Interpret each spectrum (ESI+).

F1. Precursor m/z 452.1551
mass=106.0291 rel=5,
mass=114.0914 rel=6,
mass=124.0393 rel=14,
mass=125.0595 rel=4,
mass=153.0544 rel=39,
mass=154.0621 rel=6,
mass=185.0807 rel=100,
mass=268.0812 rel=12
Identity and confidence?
Low-mass fragments fit 124.0393 C6H6NO2+, 114.0914 C6H12NO+. No formula scored well. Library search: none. RT 132 s.

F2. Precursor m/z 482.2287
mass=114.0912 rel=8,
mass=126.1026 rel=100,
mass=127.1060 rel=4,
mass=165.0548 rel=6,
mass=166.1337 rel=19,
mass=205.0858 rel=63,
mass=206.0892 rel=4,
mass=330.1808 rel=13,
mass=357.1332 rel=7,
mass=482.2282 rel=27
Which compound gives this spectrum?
Low-mass fragments fit 166.1337 C9H16N3+, 126.1026 C6H12N3+. No formula scored well. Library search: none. RT 135 s.

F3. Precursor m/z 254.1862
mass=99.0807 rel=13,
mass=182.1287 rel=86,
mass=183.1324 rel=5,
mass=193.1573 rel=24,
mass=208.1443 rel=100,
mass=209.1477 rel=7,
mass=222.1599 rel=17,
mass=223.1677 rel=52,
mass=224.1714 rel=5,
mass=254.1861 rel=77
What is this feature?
Low-mass fragments fit 99.0807 C6H11O+. No formula scored well. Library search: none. RT 135 s.

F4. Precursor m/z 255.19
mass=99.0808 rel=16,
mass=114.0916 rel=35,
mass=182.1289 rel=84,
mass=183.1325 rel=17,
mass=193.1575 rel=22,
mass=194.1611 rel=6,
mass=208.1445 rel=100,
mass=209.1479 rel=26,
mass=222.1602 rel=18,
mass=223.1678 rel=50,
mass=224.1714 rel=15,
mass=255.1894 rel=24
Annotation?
No formula scored well. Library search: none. RT 137 s.

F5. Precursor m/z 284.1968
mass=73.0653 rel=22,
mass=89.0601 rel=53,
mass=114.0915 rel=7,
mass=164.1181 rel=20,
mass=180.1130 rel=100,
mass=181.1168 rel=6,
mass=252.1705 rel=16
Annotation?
Low-mass fragments fit 164.1181 C9H14N3+, 114.0915 C6H12NO+, 89.0601 C4H9O2+, 73.0653 C4H9O+. Commonly read as 89.0601 (polyethylene glycol unit), though other structures fit. No formula scored well. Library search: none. RT 139 s.

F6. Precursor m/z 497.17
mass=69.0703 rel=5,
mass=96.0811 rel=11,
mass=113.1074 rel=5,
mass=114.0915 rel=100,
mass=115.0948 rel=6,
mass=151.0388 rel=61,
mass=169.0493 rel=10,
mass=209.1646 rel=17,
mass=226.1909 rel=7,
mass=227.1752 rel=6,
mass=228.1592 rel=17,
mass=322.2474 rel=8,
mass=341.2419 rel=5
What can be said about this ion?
Low-mass fragments fit 114.0915 C6H12NO+, 96.0811 C6H10N+, 69.0703 C5H9+. No formula scored well. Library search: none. RT 152 s.

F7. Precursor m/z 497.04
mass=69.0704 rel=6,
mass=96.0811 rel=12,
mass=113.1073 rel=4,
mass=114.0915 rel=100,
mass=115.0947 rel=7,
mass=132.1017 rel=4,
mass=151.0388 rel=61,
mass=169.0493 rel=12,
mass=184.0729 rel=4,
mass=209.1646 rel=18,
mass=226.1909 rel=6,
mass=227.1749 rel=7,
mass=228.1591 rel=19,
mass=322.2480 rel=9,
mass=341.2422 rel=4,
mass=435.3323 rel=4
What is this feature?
Low-mass fragments fit 114.0915 C6H12NO+, 96.0811 C6H10N+, 69.0704 C5H9+. No formula scored well. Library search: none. RT 152 s.

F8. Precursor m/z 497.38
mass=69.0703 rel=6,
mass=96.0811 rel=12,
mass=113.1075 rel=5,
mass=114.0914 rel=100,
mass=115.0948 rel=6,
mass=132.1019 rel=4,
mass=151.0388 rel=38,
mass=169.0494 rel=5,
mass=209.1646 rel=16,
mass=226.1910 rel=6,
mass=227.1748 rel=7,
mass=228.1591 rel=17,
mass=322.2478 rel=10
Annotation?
Low-mass fragments fit 114.0914 C6H12NO+, 96.0811 C6H10N+, 69.0703 C5H9+. No formula scored well. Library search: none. RT 153 s.

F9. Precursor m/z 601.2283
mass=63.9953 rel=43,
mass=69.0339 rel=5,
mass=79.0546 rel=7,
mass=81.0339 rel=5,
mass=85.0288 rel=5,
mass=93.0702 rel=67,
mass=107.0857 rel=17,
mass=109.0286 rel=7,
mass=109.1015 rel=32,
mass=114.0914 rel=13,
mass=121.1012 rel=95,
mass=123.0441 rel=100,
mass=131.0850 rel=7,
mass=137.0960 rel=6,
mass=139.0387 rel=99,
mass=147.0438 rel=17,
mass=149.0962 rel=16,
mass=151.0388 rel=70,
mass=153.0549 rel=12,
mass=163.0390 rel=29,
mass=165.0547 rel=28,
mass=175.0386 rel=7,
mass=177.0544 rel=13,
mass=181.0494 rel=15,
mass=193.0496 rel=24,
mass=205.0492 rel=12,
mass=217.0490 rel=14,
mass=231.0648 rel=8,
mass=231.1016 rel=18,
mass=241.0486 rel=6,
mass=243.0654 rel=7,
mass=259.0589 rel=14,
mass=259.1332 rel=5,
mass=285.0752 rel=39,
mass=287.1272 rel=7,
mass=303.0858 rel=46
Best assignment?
Low-mass fragments fit 153.0549 C8H9O3+, 149.0962 C10H13O+, 131.0850 C10H11+, 123.0441 C7H7O2+, 114.0914 C6H12NO+, 109.1015 C8H13+, 109.0286 C6H5O2+, 107.0857 C8H11+, 93.0702 C7H9+, 85.0288 C4H5O2+, 79.0546 C6H7+, 69.0339 C4H5O+. No formula scored well. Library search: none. RT 153 s.

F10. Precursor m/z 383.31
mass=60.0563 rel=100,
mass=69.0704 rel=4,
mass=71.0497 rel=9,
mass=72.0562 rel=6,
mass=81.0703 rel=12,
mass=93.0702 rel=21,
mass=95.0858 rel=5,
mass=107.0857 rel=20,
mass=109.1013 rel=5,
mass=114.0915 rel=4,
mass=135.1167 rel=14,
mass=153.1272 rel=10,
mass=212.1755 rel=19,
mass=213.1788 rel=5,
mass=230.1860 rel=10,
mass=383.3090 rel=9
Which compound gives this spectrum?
Low-mass fragments fit 107.0857 C8H11+, 93.0702 C7H9+, 81.0703 C6H9+, 71.0497 C4H7O+. No formula scored well. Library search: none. RT 156 s.

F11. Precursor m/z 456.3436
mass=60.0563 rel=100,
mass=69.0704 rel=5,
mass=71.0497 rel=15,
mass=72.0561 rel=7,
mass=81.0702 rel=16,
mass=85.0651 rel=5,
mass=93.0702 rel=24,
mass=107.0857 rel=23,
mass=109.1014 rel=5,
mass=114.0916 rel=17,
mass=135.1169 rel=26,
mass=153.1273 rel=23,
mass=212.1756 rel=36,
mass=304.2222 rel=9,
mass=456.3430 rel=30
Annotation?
Low-mass fragments fit 114.0916 C6H12NO+, 107.0857 C8H11+, 93.0702 C7H9+, 81.0702 C6H9+, 71.0497 C4H7O+. No formula scored well. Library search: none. RT 157 s.

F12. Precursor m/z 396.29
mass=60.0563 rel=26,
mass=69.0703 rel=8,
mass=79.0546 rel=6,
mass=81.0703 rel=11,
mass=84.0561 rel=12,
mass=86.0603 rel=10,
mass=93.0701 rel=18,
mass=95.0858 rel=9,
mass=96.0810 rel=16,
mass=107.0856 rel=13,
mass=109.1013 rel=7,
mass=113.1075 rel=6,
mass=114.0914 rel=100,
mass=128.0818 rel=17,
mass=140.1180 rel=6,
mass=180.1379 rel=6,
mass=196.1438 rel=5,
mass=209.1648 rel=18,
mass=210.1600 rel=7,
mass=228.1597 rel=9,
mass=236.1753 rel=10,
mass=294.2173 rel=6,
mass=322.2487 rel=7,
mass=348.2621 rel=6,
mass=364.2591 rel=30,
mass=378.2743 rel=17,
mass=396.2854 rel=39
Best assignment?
Low-mass fragments fit 140.1180 C7H14N3+, 128.0818 C5H10N3O+, 114.0914 C6H12NO+, 113.1075 C6H13N2+, 109.1013 C8H13+, 107.0856 C8H11+, 96.0810 C6H10N+, 95.0858 C7H11+, 93.0701 C7H9+, 86.0603 C4H8NO+, 81.0703 C6H9+, 79.0546 C6H7+, 69.0703 C5H9+. No formula scored well. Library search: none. RT 160 s.

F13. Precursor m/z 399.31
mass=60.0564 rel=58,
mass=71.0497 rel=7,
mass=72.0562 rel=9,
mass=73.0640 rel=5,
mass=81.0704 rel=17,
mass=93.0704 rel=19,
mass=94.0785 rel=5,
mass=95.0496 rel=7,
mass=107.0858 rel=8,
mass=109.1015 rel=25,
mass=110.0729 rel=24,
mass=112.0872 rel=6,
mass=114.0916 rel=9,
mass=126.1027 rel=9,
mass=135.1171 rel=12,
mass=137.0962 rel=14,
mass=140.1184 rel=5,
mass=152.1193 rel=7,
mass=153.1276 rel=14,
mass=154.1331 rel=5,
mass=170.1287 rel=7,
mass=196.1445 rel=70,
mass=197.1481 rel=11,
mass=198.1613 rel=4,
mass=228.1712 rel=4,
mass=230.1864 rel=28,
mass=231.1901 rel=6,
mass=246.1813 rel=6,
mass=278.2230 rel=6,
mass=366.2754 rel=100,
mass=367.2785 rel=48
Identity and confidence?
Low-mass fragments fit 170.1287 C8H16N3O+, 153.1276 C10H17O+, 140.1184 C7H14N3+, 137.0962 C9H13O+, 126.1027 C6H12N3+, 114.0916 C6H12NO+, 112.0872 C5H10N3+, 109.1015 C8H13+, 107.0858 C8H11+, 95.0496 C6H7O+, 93.0704 C7H9+, 81.0704 C6H9+, 71.0497 C4H7O+. No formula scored well. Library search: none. RT 162 s.

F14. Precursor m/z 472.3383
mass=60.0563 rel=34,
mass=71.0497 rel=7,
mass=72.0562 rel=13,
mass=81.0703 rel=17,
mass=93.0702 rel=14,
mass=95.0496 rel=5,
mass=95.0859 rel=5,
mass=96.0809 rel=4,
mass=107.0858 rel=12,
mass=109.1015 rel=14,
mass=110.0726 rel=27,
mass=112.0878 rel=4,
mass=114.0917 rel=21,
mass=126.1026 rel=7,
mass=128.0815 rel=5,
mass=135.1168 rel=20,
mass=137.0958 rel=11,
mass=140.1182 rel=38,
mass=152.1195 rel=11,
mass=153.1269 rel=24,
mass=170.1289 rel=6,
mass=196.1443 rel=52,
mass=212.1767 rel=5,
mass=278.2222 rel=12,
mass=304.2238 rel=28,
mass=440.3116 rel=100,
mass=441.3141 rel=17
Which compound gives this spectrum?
Low-mass fragments fit 170.1289 C8H16N3O+, 140.1182 C7H14N3+, 126.1026 C6H12N3+, 114.0917 C6H12NO+, 109.1015 C8H13+, 107.0858 C8H11+, 93.0702 C7H9+, 81.0703 C6H9+, 71.0497 C4H7O+. No formula scored well. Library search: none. RT 163 s.

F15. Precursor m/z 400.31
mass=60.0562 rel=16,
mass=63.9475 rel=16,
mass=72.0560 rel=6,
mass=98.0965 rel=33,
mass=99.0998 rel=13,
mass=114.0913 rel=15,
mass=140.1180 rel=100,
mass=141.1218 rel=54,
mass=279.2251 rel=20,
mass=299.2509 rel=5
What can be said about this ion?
Low-mass fragments fit 140.1180 C7H14N3+, 114.0913 C6H12NO+, 98.0965 C6H12N+. No formula scored well. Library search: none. RT 166 s.

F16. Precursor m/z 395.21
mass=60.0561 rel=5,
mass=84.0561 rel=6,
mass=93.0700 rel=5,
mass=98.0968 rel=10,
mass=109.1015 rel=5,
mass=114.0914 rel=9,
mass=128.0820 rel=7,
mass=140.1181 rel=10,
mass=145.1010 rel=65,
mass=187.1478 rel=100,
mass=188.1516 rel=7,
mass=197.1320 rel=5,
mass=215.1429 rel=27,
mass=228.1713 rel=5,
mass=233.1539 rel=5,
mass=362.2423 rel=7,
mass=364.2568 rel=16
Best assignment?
Low-mass fragments fit 145.1010 C11H13+, 140.1181 C7H14N3+, 128.0820 C5H10N3O+, 114.0914 C6H12NO+, 109.1015 C8H13+, 98.0968 C6H12N+, 93.0700 C7H9+. No formula scored well. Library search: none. RT 167 s.

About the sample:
Source: Euphorbiaceae
Acquired on: Q-Exactive Plus
Preparation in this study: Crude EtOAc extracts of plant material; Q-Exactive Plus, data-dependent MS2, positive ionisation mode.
Method: Q-Exactive Plus, ddMS2, positive mode
Material: plant crude extract
Extract: ethyl acetate
Setting: New Caledonia
Project: New Caledonian Euphorbiaceae part1
